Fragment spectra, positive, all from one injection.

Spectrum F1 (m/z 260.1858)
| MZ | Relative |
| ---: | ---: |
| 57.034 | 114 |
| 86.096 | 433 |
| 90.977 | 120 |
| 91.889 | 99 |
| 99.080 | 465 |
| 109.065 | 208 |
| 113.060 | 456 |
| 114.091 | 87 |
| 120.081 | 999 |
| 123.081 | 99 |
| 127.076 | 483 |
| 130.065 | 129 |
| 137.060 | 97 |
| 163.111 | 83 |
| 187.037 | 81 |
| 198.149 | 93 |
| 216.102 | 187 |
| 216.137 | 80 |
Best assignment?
Tentative composition C13H26NO4+. It comes off at 193 s.
Assigned peaks: 198.149 C11H20NO2+ | 163.111 C11H15O+ | 137.060 C8H9O2+ | 130.065 C9H8N+ | 127.076 C7H11O2+ | 123.081 C8H11O+ | 120.081 C8H10N+ | 114.091 C6H12NO+ | 113.060 C6H9O2+ | 109.065 C7H9O+ | 99.080 C6H11O+ | 86.096 C5H12N+ | 57.034 C3H5O+

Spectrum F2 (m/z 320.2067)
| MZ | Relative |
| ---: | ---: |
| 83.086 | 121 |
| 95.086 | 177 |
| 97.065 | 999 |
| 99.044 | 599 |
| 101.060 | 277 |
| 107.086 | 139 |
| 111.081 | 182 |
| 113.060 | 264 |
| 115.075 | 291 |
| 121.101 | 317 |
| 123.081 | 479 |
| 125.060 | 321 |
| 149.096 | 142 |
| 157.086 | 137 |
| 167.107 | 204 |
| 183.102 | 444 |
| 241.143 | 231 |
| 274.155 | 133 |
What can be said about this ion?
C15H30NO6+; most likely C15H26O6 as [M+NH4]+. No structure assigned. It comes off at 186 s.
Assigned peaks: 241.143 C13H21O4+ | 167.107 C10H15O2+ | 157.086 C8H13O3+ | 149.096 C10H13O+ | 125.060 C7H9O2+ | 123.081 C8H11O+ | 121.101 C9H13+ | 115.075 C6H11O2+ | 113.060 C6H9O2+ | 111.081 C7H11O+ | 107.086 C8H11+ | 101.060 C5H9O2+ | 99.044 C5H7O2+ | 97.065 C6H9O+ | 95.086 C7H11+ | 83.086 C6H11+

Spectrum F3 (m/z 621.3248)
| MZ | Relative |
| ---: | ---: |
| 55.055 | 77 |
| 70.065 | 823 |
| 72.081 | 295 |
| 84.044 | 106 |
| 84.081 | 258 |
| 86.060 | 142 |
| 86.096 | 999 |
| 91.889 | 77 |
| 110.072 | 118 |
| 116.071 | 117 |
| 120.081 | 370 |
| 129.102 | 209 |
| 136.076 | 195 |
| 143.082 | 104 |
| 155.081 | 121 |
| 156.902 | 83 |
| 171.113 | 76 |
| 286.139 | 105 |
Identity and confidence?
Ion formula C29H45N6O9+; adduct and structure open. A better scan would help confirm this. It comes off at 176 s.
Assigned peaks: 171.113 C8H15N2O2+ | 155.081 C7H11N2O2+ | 143.082 C6H11N2O2+ | 136.076 C8H10NO+ | 129.102 C6H13N2O+ | 120.081 C8H10N+ | 116.071 C5H10NO2+ | 110.072 C5H8N3+ | 86.096 C5H12N+ | 86.060 C4H8NO+ | 84.081 C5H10N+ | 84.044 C4H6NO+ | 72.081 C4H10N+ | 70.065 C4H8N+ | 55.055 C4H7+

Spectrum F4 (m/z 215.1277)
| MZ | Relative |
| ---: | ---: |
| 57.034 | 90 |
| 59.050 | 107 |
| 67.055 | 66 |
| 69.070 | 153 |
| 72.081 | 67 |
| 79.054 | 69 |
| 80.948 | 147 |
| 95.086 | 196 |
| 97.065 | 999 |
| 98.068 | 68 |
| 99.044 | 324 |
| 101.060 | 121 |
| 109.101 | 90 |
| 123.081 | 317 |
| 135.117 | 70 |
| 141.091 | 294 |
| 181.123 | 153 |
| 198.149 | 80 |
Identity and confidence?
C11H19O4+; most likely C11H18O4 as [M+H]+. No structure assigned. It comes off at 192 s.
Assigned peaks: 141.091 C8H13O2+ | 135.117 C10H15+ | 123.081 C8H11O+ | 109.101 C8H13+ | 101.060 C5H9O2+ | 99.044 C5H7O2+ | 97.065 C6H9O+ | 95.086 C7H11+ | 79.054 C6H7+ | 69.070 C5H9+ | 67.055 C5H7+ | 59.050 C3H7O+ | 57.034 C3H5O+

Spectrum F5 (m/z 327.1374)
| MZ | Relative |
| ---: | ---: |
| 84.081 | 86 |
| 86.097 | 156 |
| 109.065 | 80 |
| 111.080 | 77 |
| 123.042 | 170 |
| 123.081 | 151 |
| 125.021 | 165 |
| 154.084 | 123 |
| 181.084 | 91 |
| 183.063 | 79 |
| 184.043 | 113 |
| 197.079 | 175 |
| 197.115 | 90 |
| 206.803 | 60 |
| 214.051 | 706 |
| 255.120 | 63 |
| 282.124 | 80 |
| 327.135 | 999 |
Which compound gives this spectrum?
By mass alone: 123.081 C8H11O+, 111.080 C7H11O+, 109.065 C7H9O+, 86.097 C5H12N+, 84.081 C5H10N+. Formula: undetermined. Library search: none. It comes off at 176 s.

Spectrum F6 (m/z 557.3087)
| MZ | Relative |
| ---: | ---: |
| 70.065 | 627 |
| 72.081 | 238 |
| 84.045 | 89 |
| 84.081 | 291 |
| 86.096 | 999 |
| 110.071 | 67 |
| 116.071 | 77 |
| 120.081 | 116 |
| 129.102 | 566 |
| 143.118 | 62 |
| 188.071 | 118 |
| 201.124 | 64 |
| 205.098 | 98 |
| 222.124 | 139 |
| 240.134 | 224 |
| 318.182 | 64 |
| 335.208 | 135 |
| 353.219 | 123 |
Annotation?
C28H41N6O6+; most likely C28H40N6O6 as [M+H]+. No structure assigned. It comes off at 169 s.
Assigned peaks: 353.219 C17H29N4O4+ | 335.208 C17H27N4O3+ | 318.182 C17H24N3O3+ | 240.134 C11H18N3O3+ | 222.124 C11H16N3O2+ | 205.098 C11H13N2O2+ | 201.124 C9H17N2O3+ | 188.071 C11H10NO2+ | 143.118 C7H15N2O+ | 129.102 C6H13N2O+ | 120.081 C8H10N+ | 116.071 C5H10NO2+ | 110.071 C5H8N3+ | 86.096 C5H12N+ | 84.081 C5H10N+ | 84.045 C4H6NO+ | 72.081 C4H10N+ | 70.065 C4H8N+
Structure candidates for C28H40N6O6 [M+H]+, most likely first: CCC(C)C(NC(=O)C(CCCCN)NC(=O)C1CCC(=O)N1)C(=O)NC(Cc1c[nH]c2ccccc12)C(=O)O (in silico) 0.14 | not listed 0.86

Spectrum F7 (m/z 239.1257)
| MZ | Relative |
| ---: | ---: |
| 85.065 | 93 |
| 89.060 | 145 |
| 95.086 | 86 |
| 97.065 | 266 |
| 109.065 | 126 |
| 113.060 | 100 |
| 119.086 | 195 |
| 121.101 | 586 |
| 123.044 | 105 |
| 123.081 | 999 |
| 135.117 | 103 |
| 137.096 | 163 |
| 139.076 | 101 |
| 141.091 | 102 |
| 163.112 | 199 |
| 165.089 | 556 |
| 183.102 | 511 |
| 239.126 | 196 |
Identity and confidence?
Tentative composition C11H20NaO4+. This spectrum alone may not be enough to confirm it. It comes off at 185 s.
Assigned peaks: 239.126 C11H20NaO4+ (precursor) | 183.102 C10H15O3+ | 165.089 C8H14NaO2+ | 163.112 C11H15O+ | 141.091 C8H13O2+ | 139.076 C8H11O2+ | 137.096 C9H13O+ | 135.117 C10H15+ | 123.081 C8H11O+ | 123.044 C7H7O2+ | 121.101 C9H13+ | 119.086 C9H11+ | 113.060 C6H9O2+ | 109.065 C7H9O+ | 97.065 C6H9O+ | 95.086 C7H11+ | 89.060 C4H9O2+ | 85.065 C5H9O+

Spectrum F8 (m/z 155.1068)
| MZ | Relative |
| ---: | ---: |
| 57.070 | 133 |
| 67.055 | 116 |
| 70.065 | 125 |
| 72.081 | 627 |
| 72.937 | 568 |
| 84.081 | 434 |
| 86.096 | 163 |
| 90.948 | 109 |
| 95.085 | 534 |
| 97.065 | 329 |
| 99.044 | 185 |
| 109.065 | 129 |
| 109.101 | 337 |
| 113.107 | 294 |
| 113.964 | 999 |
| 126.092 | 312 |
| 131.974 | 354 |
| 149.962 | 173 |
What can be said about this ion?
Neutral losses: CH2O2 to 109.101, C2H6O to 109.065, C4H8 to 99.044, C2H4O2 to 95.085. By mass alone: 126.092 C7H12NO+, 113.107 C6H13N2+, 109.101 C8H13+, 109.065 C7H9O+, 97.065 C6H9O+, 95.085 C7H11+, 86.096 C5H12N+, 84.081 C5H10N+, 67.055 C5H7+, 57.070 C4H9+. Formula: undetermined. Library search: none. It comes off at 194 s.

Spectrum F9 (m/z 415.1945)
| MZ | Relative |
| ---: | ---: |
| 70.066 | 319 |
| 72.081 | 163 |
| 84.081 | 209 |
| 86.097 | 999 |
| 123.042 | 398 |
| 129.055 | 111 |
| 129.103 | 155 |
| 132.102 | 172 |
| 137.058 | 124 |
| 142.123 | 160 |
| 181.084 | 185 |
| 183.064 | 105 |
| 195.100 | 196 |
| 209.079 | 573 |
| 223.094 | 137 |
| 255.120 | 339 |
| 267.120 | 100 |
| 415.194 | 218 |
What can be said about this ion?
By mass alone: 142.123 C8H16NO+, 132.102 C6H14NO2+, 129.103 C6H13N2O+, 129.055 C6H9O3+, 86.097 C5H12N+, 84.081 C5H10N+, 72.081 C4H10N+, 70.066 C4H8N+. Formula: undetermined. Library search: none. It comes off at 181 s.

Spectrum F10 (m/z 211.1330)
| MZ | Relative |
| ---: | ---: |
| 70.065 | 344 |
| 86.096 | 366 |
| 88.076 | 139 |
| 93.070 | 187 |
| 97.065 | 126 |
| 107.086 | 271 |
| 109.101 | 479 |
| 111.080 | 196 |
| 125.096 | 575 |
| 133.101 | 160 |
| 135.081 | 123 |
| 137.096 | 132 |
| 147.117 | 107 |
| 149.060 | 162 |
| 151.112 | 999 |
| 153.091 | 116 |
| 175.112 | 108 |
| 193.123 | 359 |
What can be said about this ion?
Neutral losses: H2O to 193.123, 2 H2O to 175.112, C2H4O2 to 151.112, CH2O2 + H2O to 147.117. By mass alone: 151.112 C10H15O+, 147.117 C11H15+, 137.096 C9H13O+, 135.081 C9H11O+, 133.101 C10H13+, 125.096 C8H13O+, 109.101 C8H13+, 107.086 C8H11+, 97.065 C6H9O+, 93.070 C7H9+, 88.076 C4H10NO+, 86.096 C5H12N+. Formula: undetermined. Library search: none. It comes off at 195 s.

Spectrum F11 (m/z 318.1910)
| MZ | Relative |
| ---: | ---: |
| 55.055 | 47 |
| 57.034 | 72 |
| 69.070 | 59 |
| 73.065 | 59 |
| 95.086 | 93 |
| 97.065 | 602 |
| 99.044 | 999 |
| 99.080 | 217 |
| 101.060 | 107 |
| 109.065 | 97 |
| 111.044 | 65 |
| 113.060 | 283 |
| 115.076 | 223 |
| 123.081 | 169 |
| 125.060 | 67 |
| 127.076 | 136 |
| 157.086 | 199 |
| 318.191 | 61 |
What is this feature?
C15H28NO6+; most likely C15H24O6 as [M+NH4]+. No structure assigned. It comes off at 199 s.
Assigned peaks: 318.191 C15H28NO6+ (precursor) | 157.086 C8H13O3+ | 127.076 C7H11O2+ | 125.060 C7H9O2+ | 123.081 C8H11O+ | 115.076 C6H11O2+ | 113.060 C6H9O2+ | 111.044 C6H7O2+ | 109.065 C7H9O+ | 101.060 C5H9O2+ | 99.080 C6H11O+ | 99.044 C5H7O2+ | 97.065 C6H9O+ | 95.086 C7H11+ | 73.065 C4H9O+ | 69.070 C5H9+ | 57.034 C3H5O+ | 55.055 C4H7+
Structure candidates for C15H24O6 [M+NH4]+, most likely first: CC=COC1C(C2COC(C)(C)O2)OC2OC(C)(C)OC21 0.11 | not listed 0.89

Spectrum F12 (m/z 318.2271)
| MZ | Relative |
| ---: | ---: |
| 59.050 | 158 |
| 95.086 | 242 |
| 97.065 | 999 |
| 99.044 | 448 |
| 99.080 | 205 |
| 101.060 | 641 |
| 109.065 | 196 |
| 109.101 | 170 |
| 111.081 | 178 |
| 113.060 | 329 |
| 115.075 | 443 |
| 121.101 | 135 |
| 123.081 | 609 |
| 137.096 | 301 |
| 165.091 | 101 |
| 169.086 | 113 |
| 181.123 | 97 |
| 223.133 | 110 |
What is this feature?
C16H32NO5+; most likely C16H28O5 as [M+NH4]+. No structure assigned. It comes off at 206 s.
Assigned peaks: 223.133 C13H19O3+ | 169.086 C9H13O3+ | 165.091 C10H13O2+ | 137.096 C9H13O+ | 123.081 C8H11O+ | 121.101 C9H13+ | 115.075 C6H11O2+ | 113.060 C6H9O2+ | 111.081 C7H11O+ | 109.101 C8H13+ | 109.065 C7H9O+ | 101.060 C5H9O2+ | 99.080 C6H11O+ | 99.044 C5H7O2+ | 97.065 C6H9O+ | 95.086 C7H11+ | 59.050 C3H7O+

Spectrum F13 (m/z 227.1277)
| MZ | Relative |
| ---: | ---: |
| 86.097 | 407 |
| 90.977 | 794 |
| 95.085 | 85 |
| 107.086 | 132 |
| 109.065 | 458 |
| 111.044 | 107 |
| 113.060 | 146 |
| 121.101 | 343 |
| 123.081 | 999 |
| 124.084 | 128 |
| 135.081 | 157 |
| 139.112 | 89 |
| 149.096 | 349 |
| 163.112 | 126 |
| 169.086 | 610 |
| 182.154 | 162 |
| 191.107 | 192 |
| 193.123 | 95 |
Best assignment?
Neutral losses: 2 H2O to 191.107, CH2O2 + H2O to 163.112. By mass alone: 149.096 C10H13O+, 139.112 C9H15O+, 135.081 C9H11O+, 123.081 C8H11O+, 121.101 C9H13+, 113.060 C6H9O2+, 111.044 C6H7O2+, 109.065 C7H9O+, 107.086 C8H11+, 95.085 C7H11+, 86.097 C5H12N+. Formula: undetermined. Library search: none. It comes off at 186 s.

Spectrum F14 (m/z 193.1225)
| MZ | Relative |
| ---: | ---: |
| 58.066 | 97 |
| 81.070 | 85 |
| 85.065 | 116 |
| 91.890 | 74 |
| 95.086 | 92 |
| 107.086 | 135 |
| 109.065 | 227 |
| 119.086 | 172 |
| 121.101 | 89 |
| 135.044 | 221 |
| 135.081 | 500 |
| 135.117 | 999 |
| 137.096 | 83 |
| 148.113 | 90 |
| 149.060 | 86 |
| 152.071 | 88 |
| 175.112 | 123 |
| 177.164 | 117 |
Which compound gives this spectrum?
C12H17O2+; most likely C12H16O2 as [M+H]+. No structure assigned. It comes off at 181 s.
Assigned peaks: 175.112 C12H15O+ | 149.060 C9H9O2+ | 137.096 C9H13O+ | 135.117 C10H15+ | 135.081 C9H11O+ | 135.044 C8H7O2+ | 121.101 C9H13+ | 119.086 C9H11+ | 109.065 C7H9O+ | 107.086 C8H11+ | 95.086 C7H11+ | 85.065 C5H9O+ | 81.070 C6H9+

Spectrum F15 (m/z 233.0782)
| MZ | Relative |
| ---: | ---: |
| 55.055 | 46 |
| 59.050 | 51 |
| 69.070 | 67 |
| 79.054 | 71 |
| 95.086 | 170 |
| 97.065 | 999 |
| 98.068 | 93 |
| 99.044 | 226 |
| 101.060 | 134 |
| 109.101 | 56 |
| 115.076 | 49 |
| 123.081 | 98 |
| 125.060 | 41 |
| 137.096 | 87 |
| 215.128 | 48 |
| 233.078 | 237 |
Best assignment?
[M+Na]+ of C11H14O4, probably 2-(2-Hydroxyethoxy)ethyl benzoate, O=C(OCCOCCO)c1ccccc1. Likely class: Benzene and substituted derivatives. Another ion of the same compound would help confirm this. It comes off at 191 s.
Assigned peaks: 233.078 C11H14NaO4+ (precursor) | 137.096 C9H13O+ | 125.060 C7H9O2+ | 123.081 C8H11O+ | 115.076 C6H11O2+ | 109.101 C8H13+ | 101.060 C5H9O2+ | 99.044 C5H7O2+ | 97.065 C6H9O+ | 95.086 C7H11+ | 79.054 C6H7+ (*c1ccccc1) | 69.070 C5H9+ | 59.050 C3H7O+ | 55.055 C4H7+

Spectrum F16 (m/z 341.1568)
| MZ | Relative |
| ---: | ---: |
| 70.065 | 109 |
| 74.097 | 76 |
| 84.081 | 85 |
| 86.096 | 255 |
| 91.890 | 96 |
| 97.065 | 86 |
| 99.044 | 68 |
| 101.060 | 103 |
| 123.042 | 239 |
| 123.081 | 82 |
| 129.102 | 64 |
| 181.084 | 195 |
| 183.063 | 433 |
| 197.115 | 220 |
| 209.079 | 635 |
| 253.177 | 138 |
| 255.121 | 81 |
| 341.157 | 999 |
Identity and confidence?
By mass alone: 123.081 C8H11O+, 101.060 C5H9O2+, 97.065 C6H9O+, 86.096 C5H12N+, 84.081 C5H10N+, 74.097 C4H12N+, 70.065 C4H8N+. Formula: undetermined. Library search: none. It comes off at 174 s.

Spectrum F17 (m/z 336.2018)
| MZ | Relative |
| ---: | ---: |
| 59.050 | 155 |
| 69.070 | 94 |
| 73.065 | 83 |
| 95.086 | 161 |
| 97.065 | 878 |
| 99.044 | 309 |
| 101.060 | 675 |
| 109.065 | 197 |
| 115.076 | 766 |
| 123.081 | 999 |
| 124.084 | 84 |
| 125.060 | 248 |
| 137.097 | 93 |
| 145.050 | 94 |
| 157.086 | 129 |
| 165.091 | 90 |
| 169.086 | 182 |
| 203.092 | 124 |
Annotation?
C15H30NO7+; most likely C15H26O7 as [M+NH4]+. No structure assigned. It comes off at 172 s.
Assigned peaks: 203.092 C9H15O5+ | 169.086 C9H13O3+ | 165.091 C10H13O2+ | 157.086 C8H13O3+ | 145.050 C6H9O4+ | 137.097 C9H13O+ | 125.060 C7H9O2+ | 123.081 C8H11O+ | 115.076 C6H11O2+ | 109.065 C7H9O+ | 101.060 C5H9O2+ | 99.044 C5H7O2+ | 97.065 C6H9O+ | 95.086 C7H11+ | 73.065 C4H9O+ | 69.070 C5H9+ | 59.050 C3H7O+

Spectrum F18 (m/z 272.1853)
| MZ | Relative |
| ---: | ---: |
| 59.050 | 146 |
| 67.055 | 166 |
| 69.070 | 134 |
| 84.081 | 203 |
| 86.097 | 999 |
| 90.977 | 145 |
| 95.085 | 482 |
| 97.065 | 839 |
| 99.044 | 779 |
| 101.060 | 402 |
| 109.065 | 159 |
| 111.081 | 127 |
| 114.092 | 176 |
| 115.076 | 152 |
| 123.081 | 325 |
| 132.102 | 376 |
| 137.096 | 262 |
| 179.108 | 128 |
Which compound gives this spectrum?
Tentative composition C14H26NO4+. A better scan would help confirm this. It comes off at 186 s.
Assigned peaks: 179.108 C11H15O2+ | 137.096 C9H13O+ | 123.081 C8H11O+ | 115.076 C6H11O2+ | 111.081 C7H11O+ | 109.065 C7H9O+ | 101.060 C5H9O2+ | 99.044 C5H7O2+ | 97.065 C6H9O+ | 95.085 C7H11+ | 69.070 C5H9+ | 67.055 C5H7+ | 59.050 C3H7O+

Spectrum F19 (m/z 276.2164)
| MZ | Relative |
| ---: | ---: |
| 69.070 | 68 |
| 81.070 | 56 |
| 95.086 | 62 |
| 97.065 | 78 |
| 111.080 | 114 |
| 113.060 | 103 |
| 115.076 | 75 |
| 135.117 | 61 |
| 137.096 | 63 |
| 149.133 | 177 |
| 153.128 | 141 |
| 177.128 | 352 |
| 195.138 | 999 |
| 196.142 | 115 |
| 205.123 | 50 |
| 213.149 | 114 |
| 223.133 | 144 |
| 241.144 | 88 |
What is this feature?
C14H30NO4+; most likely C14H26O4 as [M+NH4]+. No structure assigned. It comes off at 195 s.
Assigned peaks: 213.149 C12H21O3+ | 195.138 C12H19O2+ | 177.128 C12H17O+ | 149.133 C11H17+ | 137.096 C9H13O+ | 135.117 C10H15+ | 115.076 C6H11O2+ | 113.060 C6H9O2+ | 111.080 C7H11O+ | 97.065 C6H9O+ | 95.086 C7H11+ | 81.070 C6H9+ | 69.070 C5H9+

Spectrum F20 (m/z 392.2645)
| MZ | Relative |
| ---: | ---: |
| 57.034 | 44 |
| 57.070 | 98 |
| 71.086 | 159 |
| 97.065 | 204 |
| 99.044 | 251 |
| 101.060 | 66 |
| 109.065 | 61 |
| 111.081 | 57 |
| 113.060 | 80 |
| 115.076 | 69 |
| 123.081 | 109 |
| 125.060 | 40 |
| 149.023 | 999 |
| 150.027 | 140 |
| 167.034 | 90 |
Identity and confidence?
C19H38NO7+; most likely C19H34O7 as [M+NH4]+. No structure assigned. It comes off at 196 s.
Assigned peaks: 167.034 C8H7O4+ | 149.023 C8H5O3+ | 125.060 C7H9O2+ | 123.081 C8H11O+ | 115.076 C6H11O2+ | 113.060 C6H9O2+ | 111.081 C7H11O+ | 109.065 C7H9O+ | 101.060 C5H9O2+ | 99.044 C5H7O2+ | 97.065 C6H9O+ | 71.086 C5H11+ | 57.070 C4H9+ | 57.034 C3H5O+

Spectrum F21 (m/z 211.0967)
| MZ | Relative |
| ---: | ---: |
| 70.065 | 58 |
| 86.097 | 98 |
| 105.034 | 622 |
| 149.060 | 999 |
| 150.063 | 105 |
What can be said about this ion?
[M+H]+ of C11H14O4, probably 2-(2-Hydroxyethoxy)ethyl benzoate, O=C(OCCOCCO)c1ccccc1. Likely class: Benzene and substituted derivatives. It comes off at 191 s.
Assigned peaks: 149.060 C9H9O2+ (*CCOC(=O)c1ccccc1) | 105.034 C7H5O+ benzoyl
Structure candidates for C11H14O4 [M+H]+, most likely first: 2-(2-Hydroxyethoxy)ethyl benzoate, O=C(OCCOCCO)c1ccccc1 0.73 | not listed 0.27

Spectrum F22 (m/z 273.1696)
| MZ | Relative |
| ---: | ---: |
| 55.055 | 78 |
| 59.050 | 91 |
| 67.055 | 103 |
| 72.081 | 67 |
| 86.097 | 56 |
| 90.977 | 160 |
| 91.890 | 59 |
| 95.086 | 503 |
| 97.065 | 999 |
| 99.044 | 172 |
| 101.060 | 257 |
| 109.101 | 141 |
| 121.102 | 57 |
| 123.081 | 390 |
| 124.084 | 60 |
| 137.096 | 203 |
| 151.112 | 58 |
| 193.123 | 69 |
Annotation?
Tentative composition C14H25O5+. It comes off at 193 s.
Assigned peaks: 193.123 C12H17O2+ | 151.112 C10H15O+ | 137.096 C9H13O+ | 123.081 C8H11O+ | 121.102 C9H13+ | 109.101 C8H13+ | 101.060 C5H9O2+ | 99.044 C5H7O2+ | 97.065 C6H9O+ | 95.086 C7H11+ | 67.055 C5H7+ | 59.050 C3H7O+ | 55.055 C4H7+

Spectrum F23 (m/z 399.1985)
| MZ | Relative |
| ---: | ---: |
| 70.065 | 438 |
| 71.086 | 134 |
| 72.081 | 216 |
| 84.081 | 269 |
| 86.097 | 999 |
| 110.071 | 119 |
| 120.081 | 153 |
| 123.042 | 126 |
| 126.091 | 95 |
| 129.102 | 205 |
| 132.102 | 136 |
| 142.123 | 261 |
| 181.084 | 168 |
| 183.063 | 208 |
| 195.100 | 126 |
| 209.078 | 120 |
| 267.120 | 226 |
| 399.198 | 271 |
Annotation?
By mass alone: 142.123 C8H16NO+, 132.102 C6H14NO2+, 129.102 C6H13N2O+, 126.091 C7H12NO+, 120.081 C8H10N+, 110.071 C5H8N3+, 86.097 C5H12N+, 84.081 C5H10N+, 72.081 C4H10N+, 71.086 C5H11+, 70.065 C4H8N+. Ranked ion formulas (unconfirmed): C16H27N6O6+ 0.26. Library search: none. It comes off at 168 s.

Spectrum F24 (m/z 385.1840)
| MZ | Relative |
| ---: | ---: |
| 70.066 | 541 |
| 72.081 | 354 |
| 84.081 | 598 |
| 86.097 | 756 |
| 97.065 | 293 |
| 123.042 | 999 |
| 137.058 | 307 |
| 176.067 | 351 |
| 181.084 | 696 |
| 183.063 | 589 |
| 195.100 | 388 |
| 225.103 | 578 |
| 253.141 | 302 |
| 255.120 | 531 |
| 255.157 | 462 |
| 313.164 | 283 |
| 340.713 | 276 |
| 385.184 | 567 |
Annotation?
Neutral losses: C5H8O4 to 253.141. By mass alone: 97.065 C6H9O+, 86.097 C5H12N+, 84.081 C5H10N+, 72.081 C4H10N+, 70.066 C4H8N+. Formula: undetermined. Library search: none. It comes off at 185 s.

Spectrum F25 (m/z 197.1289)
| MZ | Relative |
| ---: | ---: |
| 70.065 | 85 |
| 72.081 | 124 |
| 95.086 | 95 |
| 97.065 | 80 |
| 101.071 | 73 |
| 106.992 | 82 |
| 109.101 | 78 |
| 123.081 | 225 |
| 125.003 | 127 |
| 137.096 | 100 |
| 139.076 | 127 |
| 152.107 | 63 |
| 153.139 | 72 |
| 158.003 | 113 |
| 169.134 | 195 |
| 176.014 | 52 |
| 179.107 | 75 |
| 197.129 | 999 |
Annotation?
Tentative composition C10H17N2O2+. Possibly formed in the source. It comes off at 174 s.
Assigned peaks: 197.129 C10H17N2O2+ (precursor) | 169.134 C9H17N2O+ | 153.139 C9H17N2+ | 152.107 C9H14NO+ | 139.076 C8H11O2+ | 137.096 C9H13O+ | 123.081 C8H11O+ | 109.101 C8H13+ | 101.071 C4H9N2O+ | 97.065 C6H9O+ | 95.086 C7H11+ | 72.081 C4H10N+ | 70.065 C4H8N+

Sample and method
Organism: Clostridium sordelli
Acquired on: Q Exactive
Preparation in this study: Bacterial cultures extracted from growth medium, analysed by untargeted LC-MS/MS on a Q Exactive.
Run details: strain: G001950115 | Paraclostridium sordellii A032; material: bacterial culture; time: 72 h; treatment: bile acids added
Title: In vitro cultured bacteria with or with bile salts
